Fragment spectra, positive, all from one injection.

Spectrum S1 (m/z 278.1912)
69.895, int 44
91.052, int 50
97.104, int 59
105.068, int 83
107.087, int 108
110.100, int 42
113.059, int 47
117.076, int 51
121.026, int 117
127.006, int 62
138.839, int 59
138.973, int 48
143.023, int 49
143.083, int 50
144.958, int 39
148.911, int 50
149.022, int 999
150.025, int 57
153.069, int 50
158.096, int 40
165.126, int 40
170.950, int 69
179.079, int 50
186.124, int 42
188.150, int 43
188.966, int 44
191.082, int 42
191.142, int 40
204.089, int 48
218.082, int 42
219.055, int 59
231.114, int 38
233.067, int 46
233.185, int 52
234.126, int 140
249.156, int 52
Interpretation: Ion formula probably C20H24N+. A better scan would help confirm this. Some main peaks are unassigned, so the spectrum may be mixed. RT = 10.5 min

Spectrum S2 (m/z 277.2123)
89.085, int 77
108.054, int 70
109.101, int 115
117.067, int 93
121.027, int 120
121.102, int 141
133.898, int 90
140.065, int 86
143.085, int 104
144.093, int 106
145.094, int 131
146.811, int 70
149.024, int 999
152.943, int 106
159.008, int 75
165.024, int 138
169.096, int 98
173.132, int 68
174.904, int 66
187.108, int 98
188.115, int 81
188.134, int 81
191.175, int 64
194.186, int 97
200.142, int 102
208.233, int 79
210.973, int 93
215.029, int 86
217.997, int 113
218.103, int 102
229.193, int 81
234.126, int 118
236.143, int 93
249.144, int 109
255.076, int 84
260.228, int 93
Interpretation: No confident match or formula. RT = 11.3 min

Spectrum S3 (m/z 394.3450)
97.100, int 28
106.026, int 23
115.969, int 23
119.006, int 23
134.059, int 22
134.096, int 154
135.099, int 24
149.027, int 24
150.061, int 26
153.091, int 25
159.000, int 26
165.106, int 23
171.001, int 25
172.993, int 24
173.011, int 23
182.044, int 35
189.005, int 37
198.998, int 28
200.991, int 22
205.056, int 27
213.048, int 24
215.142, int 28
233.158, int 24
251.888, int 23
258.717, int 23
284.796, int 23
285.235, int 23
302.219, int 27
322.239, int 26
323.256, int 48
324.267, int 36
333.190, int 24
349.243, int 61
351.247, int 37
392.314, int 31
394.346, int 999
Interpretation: By mass alone: 134.096 C9H12N+, 97.100 C7H13+. RT = 13.1 min

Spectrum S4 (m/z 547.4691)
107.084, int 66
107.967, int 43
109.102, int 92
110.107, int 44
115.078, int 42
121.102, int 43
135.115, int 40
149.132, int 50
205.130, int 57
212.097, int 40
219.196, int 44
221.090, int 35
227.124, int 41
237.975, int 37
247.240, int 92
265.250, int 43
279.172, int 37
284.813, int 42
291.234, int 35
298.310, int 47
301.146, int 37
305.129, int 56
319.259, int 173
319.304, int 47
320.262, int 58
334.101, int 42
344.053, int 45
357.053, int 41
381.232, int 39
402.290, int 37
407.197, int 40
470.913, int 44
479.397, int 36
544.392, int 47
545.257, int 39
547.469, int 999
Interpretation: By mass alone: 149.132 C11H17+, 121.102 C9H13+, 109.102 C8H13+. RT = 13.7 min

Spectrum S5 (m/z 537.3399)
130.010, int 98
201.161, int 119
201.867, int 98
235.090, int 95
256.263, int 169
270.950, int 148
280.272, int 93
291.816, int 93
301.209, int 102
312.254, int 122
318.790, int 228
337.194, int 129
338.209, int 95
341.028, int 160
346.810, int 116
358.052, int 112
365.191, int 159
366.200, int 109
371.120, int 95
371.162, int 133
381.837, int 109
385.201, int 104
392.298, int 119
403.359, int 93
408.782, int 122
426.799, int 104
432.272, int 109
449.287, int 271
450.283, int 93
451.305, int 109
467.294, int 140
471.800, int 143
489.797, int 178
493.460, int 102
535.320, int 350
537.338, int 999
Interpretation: Ion formula probably C28H50NaO8+. RT = 13.7 min

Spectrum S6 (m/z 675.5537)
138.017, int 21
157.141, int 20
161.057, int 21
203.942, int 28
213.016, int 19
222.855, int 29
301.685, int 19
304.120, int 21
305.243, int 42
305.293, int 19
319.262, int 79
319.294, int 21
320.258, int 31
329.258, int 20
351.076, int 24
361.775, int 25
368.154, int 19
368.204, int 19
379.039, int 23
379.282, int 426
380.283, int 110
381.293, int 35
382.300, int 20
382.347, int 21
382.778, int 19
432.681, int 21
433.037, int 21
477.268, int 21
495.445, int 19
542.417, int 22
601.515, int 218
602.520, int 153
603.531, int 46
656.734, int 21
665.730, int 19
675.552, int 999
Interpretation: Ion formula probably C42H75O6+. RT = 14.8 min.
Peak formulas, by exact mass: 319.262 C21H35O2+; 379.282 C23H39O4+; 601.515 C39H69O4+; 603.531 C39H71O4+; 675.552 C42H75O6+ precursor

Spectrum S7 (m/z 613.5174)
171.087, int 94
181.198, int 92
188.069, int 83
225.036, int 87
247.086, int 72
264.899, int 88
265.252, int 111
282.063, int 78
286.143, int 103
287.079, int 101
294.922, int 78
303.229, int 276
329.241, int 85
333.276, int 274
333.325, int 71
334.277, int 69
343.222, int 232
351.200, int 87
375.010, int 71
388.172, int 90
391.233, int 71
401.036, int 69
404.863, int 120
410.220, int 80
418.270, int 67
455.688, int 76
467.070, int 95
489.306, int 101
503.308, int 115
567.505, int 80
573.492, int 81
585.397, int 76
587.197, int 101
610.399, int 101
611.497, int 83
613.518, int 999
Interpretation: Ion formula probably C40H69O4+. RT = 15.2 min

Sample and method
Acquired on: maXis
Sample: a blank or control run
Material: stool
Method: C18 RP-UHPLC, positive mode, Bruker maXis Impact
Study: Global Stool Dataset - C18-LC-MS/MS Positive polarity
